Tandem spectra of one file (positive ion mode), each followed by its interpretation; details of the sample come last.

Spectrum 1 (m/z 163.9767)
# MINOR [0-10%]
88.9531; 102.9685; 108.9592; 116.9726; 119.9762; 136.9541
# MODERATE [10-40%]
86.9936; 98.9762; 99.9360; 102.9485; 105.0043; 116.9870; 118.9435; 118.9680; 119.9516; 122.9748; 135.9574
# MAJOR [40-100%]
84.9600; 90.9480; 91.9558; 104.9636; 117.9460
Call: Likely inorganic or metal-containing ion. tR 677 s.

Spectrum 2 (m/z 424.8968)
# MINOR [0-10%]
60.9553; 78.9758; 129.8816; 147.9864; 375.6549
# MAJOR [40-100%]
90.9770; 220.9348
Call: Likely inorganic or metal-containing ion. tR 677 s.

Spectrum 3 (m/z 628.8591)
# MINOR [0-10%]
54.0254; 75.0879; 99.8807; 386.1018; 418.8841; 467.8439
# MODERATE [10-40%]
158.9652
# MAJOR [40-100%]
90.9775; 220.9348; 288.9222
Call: Likely inorganic or metal-containing ion. tR 677 s.

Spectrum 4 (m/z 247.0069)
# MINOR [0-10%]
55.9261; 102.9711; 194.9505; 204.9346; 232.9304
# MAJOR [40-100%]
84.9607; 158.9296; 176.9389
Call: Likely inorganic or metal-containing ion. tR 677 s.

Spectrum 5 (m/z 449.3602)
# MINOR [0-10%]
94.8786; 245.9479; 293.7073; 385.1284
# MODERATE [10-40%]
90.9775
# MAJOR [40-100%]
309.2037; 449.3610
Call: C26H50NaO4+; most likely C26H50O4 as [M+Na]+. No structure assigned. Class: Fatty Acyls. This scan alone may not settle the call. tR 678 s.
Structure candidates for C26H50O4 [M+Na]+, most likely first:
bis(8-methylnonyl) hexanedioate, CC(C)CCCCCCCOC(=O)CCCCC(=O)OCCCCCCCC(C)C: 22%
bis(2-propylheptyl) hexanedioate, CCCCCC(CCC)COC(=O)CCCCC(=O)OCC(CCC)CCCCC: 12%
bis(2-ethyloctyl) hexanedioate, CCCCCCC(CC)COC(=O)CCCCC(=O)OCC(CC)CCCCCC: 4%
bis(5-methyl-2-propan-2-ylhexyl) hexanedioate, CC(C)CCC(COC(=O)CCCCC(=O)OCC(CCC(C)C)C(C)C)C(C)C: 4%
not listed: 58%
Peak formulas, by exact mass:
309.2037 C16H30NaO4+
449.3610 C26H50NaO4+ precursor

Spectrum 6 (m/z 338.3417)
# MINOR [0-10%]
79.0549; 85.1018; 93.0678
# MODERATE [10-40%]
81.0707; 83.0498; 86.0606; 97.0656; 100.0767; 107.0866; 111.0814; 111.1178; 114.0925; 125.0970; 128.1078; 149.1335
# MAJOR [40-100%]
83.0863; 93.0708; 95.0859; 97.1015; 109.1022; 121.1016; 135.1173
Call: C22H44NO+; most likely C22H43NO as [M+H]+. No structure assigned. Class: Fatty Acyls. tR 678 s.
Peak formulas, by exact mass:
79.0549 C6H7+
81.0707 C6H9+
83.0498 C5H7O+
83.0863 C6H11+
85.1018 C6H13+
86.0606 C4H8NO+
93.0708 C7H9+
95.0859 C7H11+
97.0656 C6H9O+
97.1015 C7H13+
100.0767 C5H10NO+
107.0866 C8H11+
109.1022 C8H13+
111.0814 C7H11O+
111.1178 C8H15+
121.1016 C9H13+
125.0970 C8H13O+
128.1078 C7H14NO+
135.1173 C10H15+
149.1335 C11H17+

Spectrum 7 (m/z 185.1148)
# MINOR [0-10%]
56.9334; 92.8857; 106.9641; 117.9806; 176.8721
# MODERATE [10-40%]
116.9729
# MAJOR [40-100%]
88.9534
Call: Likely inorganic or metal-containing ion. tR 678 s.

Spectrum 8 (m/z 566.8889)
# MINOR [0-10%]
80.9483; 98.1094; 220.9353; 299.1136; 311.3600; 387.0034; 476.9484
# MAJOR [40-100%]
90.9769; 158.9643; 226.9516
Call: Likely inorganic or metal-containing ion. tR 678 s.

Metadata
Mass spectrometer: Thermo Fusion
Run type: standard
Material: metabolite standards
Title: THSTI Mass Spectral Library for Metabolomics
Keywords: metabolomics, standards
